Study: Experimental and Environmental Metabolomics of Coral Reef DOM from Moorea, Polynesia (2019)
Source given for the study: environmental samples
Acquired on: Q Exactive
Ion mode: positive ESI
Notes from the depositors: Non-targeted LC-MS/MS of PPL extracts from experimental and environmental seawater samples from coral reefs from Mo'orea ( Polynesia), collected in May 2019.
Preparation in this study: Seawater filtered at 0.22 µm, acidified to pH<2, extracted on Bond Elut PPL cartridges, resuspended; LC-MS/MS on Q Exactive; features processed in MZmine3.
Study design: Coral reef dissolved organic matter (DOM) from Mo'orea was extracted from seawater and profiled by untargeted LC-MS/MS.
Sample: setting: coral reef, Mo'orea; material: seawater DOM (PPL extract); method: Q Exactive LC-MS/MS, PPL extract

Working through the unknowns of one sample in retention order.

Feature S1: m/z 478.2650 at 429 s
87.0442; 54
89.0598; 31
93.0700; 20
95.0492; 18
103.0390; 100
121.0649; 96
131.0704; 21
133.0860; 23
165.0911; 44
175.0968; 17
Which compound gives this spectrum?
Tentatively O=C(O)COCCOCCOCCOCCOCCOCCOCCOc1ccccc1 (C22H36O10, [M+NH4]+).
Fragment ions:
87.0442: C4H7O2+
89.0598: C4H9O2+
93.0700: C7H9+
95.0492: C6H7O+
103.0390: C4H7O3+
121.0649: C8H9O+
131.0704: C6H11O3+
133.0860: C6H13O3+
165.0911: C10H13O2+
175.0968: C8H15O4+
Ranked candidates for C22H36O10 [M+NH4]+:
O=C(O)COCCOCCOCCOCCOCCOCCOCCOc1ccccc1 (53%)
none of these (47%)

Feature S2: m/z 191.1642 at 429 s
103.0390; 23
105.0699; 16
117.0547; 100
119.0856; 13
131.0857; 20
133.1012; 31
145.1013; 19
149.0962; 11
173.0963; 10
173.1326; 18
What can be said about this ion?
Ion formula probably C10H23O3+. A better scan would help confirm this. Much of the strong signal is not assigned to this ion.

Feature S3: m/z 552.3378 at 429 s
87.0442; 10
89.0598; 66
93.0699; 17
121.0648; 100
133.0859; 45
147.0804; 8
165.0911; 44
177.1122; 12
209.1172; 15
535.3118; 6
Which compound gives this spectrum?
[M+NH4]+ of C26H46O11, probably OCCOCCOCCOCCOCCOCCOCCOCCOCCOCCOc1ccccc1. Likely class: Phenol ethers.
Fragment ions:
87.0442: C4H7O2+
89.0598: C4H9O2+ (*CCOCCO)
93.0699: C7H9+
121.0648: C8H9O+ (*CCOc1ccccc1)
133.0859: C6H13O3+ (*CCOCCOCCO)
147.0804: C10H11O+
165.0911: C10H13O2+ (*CCOCCOc1ccccc1)
177.1122: C8H17O4+ (*CCOCCOCCOCCO)
209.1172: C12H17O3+ (*CCOCCOCCOc1ccccc1)
535.3118: C26H47O11+
Ranked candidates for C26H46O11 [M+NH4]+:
OCCOCCOCCOCCOCCOCCOCCOCCOCCOCCOc1ccccc1 (74%)
none of these (26%)

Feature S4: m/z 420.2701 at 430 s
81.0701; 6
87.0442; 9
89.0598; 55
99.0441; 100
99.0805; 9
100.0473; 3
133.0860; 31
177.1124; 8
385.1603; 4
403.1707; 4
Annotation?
Low-mass fragments fit 133.0860 C6H13O3+, 99.0805 C6H11O+, 99.0441 C5H7O2+, 89.0598 C4H9O2+, 87.0442 C4H7O2+, 81.0701 C6H9+. Possible markers: 133.0860 (polyethylene glycol unit), 89.0598 (polyethylene glycol unit). Tentative formulas, best first: C19H38N3O7+ (score 0.12, explains 73%).

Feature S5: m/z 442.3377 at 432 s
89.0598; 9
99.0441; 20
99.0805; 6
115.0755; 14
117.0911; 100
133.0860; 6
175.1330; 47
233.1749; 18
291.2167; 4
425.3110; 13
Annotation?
[M+NH4]+ of C21H44O8, probably PPG (7), CC(O)COC(C)COC(C)COC(C)COC(C)COC(C)COC(C)CO. Likely class: Organooxygen compounds.
Fragment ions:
89.0598: C4H9O2+ (*COC(C)CO)
99.0441: C5H7O2+
99.0805: C6H11O+
115.0755: C6H11O2+
117.0911: C6H13O2+
133.0860: C6H13O3+
175.1330: C9H19O3+
233.1749: C12H25O4+
425.3110: C21H45O8+
Ranked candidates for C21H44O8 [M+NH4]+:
PPG (7), CC(O)COC(C)COC(C)COC(C)COC(C)COC(C)COC(C)CO (75%)
CC(O)COCC(C)OCC(C)OCC(C)OCC(C)OCC(C)OCC(C)O (4%)
none of these (21%)

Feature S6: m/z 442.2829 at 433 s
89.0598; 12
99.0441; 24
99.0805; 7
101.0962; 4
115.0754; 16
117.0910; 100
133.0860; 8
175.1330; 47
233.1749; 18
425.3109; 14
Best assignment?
Low-mass fragments fit 133.0860 C6H13O3+, 117.0910 C6H13O2+, 115.0754 C6H11O2+, 99.0805 C6H11O+, 99.0441 C5H7O2+, 89.0598 C4H9O2+.

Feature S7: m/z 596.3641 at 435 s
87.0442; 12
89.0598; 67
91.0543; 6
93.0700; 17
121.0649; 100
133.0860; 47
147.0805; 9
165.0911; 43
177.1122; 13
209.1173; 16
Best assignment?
Tentatively OCCOCCOCCOCCOCCOCCOCCOCCOCCOCCOCCOc1ccccc1 (C28H50O12, [M+NH4]+). Likely class: Phenol ethers.
Fragment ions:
87.0442: C4H7O2+
89.0598: C4H9O2+
91.0543: C7H7+
93.0700: C7H9+
121.0649: C8H9O+
133.0860: C6H13O3+
147.0805: C10H11O+
165.0911: C10H13O2+
177.1122: C8H17O4+
209.1173: C12H17O3+
Ranked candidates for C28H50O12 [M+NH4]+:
OCCOCCOCCOCCOCCOCCOCCOCCOCCOCCOCCOc1ccccc1 (69%)
none of these (31%)

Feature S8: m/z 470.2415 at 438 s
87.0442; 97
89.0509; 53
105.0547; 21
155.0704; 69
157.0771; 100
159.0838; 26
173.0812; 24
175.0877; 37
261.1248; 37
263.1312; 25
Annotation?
Low-mass fragments fit 173.0812 C8H13O4+, 155.0704 C8H11O3+, 105.0547 C4H9O3+, 87.0442 C4H7O2+.

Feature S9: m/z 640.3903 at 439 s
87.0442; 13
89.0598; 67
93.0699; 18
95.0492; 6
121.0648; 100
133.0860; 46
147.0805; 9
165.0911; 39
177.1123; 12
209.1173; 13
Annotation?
[M+NH4]+ of C30H54O13, probably OCCOCCOCCOCCOCCOCCOCCOCCOCCOCCOCCOCCOc1ccccc1.
Fragment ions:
87.0442: C4H7O2+
89.0598: C4H9O2+ (*CCOCCO)
93.0699: C7H9+
95.0492: C6H7O+ (*Oc1ccccc1)
121.0648: C8H9O+ (*CCOc1ccccc1)
133.0860: C6H13O3+ (*CCOCCOCCO)
147.0805: C10H11O+
165.0911: C10H13O2+ (*CCOCCOc1ccccc1)
177.1123: C8H17O4+ (*CCOCCOCCOCCO)
209.1173: C12H17O3+ (*CCOCCOCCOc1ccccc1)
Ranked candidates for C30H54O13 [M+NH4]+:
OCCOCCOCCOCCOCCOCCOCCOCCOCCOCCOCCOCCOc1ccccc1 (75%)
none of these (25%)

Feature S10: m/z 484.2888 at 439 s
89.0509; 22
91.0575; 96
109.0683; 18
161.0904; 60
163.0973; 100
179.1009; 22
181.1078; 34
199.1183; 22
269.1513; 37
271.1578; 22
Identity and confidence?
Unknown.

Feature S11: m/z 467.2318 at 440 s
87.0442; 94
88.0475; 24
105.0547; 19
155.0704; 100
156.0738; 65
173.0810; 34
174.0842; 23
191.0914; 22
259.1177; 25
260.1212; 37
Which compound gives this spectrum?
Likely formula C20H32O11 ([M+NH4]+, ion C20H36NO11+). The selected precursor is its M+1 isotope peak.

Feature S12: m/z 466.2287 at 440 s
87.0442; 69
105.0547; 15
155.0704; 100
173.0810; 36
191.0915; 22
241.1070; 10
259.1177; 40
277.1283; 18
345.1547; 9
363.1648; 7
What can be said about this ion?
[M+NH4]+ of C20H32O11, probably CC(O)CC(=O)OC(C)CC(=O)OC(C)CC(=O)OC(C)CC(=O)OC(C)CC(=O)O. Likely class: Carboxylic acids and derivatives.
Fragment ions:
87.0442: C4H7O2+
105.0547: C4H9O3+
155.0704: C8H11O3+
173.0810: C8H13O4+
191.0915: C8H15O5+
241.1070: C12H17O5+
259.1177: C12H19O6+
277.1283: C12H21O7+
345.1547: C16H25O8+
363.1648: C16H27O9+
Ranked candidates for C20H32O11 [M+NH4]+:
CC(O)CC(=O)OC(C)CC(=O)OC(C)CC(=O)OC(C)CC(=O)OC(C)CC(=O)O (74%)
none of these (26%)

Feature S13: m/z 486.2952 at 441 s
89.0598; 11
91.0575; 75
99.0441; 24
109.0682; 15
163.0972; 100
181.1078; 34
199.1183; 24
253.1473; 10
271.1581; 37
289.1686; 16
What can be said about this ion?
Low-mass fragments fit 99.0441 C5H7O2+, 89.0598 C4H9O2+.

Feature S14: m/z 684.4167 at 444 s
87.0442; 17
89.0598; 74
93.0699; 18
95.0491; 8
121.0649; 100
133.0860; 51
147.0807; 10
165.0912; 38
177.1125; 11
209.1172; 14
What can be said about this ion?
Tentatively OCCOCCOCCOCCOCCOCCOCCOCCOCCOCCOCCOCCOCCOc1ccccc1 (C32H58O14, [M+NH4]+). Likely class: Phenol ethers.
Fragment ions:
87.0442: C4H7O2+
89.0598: C4H9O2+
93.0699: C7H9+
95.0491: C6H7O+
121.0649: C8H9O+
133.0860: C6H13O3+
147.0807: C10H11O+
165.0912: C10H13O2+
177.1125: C8H17O4+
209.1172: C12H17O3+
Ranked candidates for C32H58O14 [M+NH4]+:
OCCOCCOCCOCCOCCOCCOCCOCCOCCOCCOCCOCCOCCOc1ccccc1 (61%)
none of these (39%)

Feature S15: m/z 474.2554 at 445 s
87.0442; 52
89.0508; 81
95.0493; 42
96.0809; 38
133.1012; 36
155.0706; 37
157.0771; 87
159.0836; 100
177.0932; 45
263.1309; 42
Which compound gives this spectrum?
Low-mass fragments fit 155.0706 C8H11O3+, 133.1012 C10H13+, 96.0809 C6H10N+, 95.0493 C6H7O+, 87.0442 C4H7O2+.
